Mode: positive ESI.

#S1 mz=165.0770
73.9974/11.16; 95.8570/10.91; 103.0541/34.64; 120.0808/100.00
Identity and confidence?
Ion formula probably C7H9N4O+. A better scan would help confirm this. Much of the strong signal is not assigned to this ion. Retention 0.2 min. Collision energy 53.

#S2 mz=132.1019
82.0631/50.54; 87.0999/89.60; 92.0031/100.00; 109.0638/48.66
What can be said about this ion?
Ion formula probably C6H14NO2+. Much of the strong signal is not assigned to this ion. Retention 0.3 min. Collision energy 53.

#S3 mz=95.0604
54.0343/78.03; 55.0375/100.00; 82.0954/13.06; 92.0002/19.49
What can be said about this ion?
The ion is C5H7N2+. Much of the strong signal is not assigned to this ion. Retention 0.6 min. Collision energy 53.

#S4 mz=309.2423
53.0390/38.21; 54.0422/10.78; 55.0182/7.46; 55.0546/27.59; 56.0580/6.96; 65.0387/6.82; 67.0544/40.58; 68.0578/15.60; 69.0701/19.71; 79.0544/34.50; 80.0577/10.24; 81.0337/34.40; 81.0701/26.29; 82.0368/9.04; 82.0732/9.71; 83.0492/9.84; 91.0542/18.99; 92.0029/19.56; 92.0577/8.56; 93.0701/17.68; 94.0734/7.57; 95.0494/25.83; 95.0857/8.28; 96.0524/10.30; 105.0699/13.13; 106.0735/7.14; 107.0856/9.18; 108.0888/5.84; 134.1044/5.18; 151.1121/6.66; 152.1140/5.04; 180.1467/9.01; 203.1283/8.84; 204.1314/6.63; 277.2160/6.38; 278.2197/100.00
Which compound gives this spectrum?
The ion is C19H33O3+. Retention 0.9 min. Collision energy 53.
Peaks:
277.2160 C18H29O2+ loss of CH4O
151.1121 C10H15O+ loss of C9H18O2
107.0856 C8H11+
105.0699 C8H9+
95.0857 C7H11+
95.0494 C6H7O+
93.0701 C7H9+
91.0542 C7H7+
83.0492 C5H7O+
81.0701 C6H9+
81.0337 C5H5O+
79.0544 C6H7+
69.0701 C5H9+
67.0544 C5H7+
65.0387 C5H5+
55.0546 C4H7+
55.0182 C3H3O+
53.0390 C4H5+

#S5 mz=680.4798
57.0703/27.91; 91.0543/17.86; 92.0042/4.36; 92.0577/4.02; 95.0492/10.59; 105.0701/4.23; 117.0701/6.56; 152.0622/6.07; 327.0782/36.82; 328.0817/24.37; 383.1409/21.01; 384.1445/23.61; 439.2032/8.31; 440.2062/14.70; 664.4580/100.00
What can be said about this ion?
Ion formula probably C42H67NO4P+. Retention 0.9 min. Collision energy 53.

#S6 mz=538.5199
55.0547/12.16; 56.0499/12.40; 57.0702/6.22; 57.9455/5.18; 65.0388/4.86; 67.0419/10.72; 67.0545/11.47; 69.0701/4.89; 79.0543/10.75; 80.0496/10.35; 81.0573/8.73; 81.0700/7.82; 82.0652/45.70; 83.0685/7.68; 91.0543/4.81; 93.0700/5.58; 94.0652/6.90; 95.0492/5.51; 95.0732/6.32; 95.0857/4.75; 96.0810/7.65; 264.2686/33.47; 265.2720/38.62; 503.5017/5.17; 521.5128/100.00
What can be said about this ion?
The ion is C34H68NO3+. Retention 0.9 min. Collision energy 53.
Peaks:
264.2686 C18H34N+
96.0810 C6H10N+
95.0857 C7H11+
95.0492 C6H7O+
94.0652 C6H8N+
93.0700 C7H9+
91.0543 C7H7+
82.0652 C5H8N+
81.0700 C6H9+
80.0496 C5H6N+
79.0543 C6H7+
69.0701 C5H9+
67.0545 C5H7+
65.0388 C5H5+
57.0702 C4H9+
56.0499 C3H6N+
55.0547 C4H7+

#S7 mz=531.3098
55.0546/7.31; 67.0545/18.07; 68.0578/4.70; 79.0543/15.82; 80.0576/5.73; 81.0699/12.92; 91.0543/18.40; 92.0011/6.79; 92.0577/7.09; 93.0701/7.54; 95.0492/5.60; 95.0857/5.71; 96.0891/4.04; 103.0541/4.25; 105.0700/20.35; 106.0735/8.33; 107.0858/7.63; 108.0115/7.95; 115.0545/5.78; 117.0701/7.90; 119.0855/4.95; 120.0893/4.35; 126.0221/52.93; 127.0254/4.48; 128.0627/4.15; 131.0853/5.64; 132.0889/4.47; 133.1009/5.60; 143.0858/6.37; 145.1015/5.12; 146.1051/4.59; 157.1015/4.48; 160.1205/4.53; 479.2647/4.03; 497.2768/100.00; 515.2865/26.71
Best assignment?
Small ions: 145.1015 C11H13+, 143.0858 C11H11+, 133.1009 C10H13+, 131.0853 C10H11+, 117.0701 C9H9+, 115.0545 C9H7+, 107.0858 C8H11+, 105.0700 C8H9+, 95.0857 C7H11+, 95.0492 C6H7O+, 93.0701 C7H9+, 91.0543 C7H7+, 81.0699 C6H9+, 79.0543 C6H7+, 67.0545 C5H7+, 55.0546 C4H7+. Retention 1.1 min. Collision energy 53.

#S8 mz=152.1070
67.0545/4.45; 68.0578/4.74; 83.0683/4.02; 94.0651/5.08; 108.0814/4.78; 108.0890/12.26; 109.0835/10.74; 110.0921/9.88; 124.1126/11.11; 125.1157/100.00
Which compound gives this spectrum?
The ion is C9H14NO+. A better scan would help confirm this. Much of the strong signal is not assigned to this ion. Retention 1.2 min. Collision energy 53.

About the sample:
Sample origin: Mus musculus
Instrument: Thermo Q Exactive Orbitrap
Material: duodenum intestinal content
Sample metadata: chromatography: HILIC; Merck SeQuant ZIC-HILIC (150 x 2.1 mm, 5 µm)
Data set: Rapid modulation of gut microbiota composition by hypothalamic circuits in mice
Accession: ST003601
